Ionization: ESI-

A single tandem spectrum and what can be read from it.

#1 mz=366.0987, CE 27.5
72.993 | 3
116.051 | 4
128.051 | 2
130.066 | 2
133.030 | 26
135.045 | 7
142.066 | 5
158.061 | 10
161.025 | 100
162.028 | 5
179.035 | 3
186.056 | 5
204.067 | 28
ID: Ion formula probably C20H16NO6-.
Assigned peaks: 116.051 C8H6N- | 133.030 C8H5O2- | 135.045 C8H7O2- | 142.066 C10H8N- | 158.061 C10H8NO- | 161.025 C9H5O3- | 186.056 C11H8NO2- | 204.067 C11H10NO3-
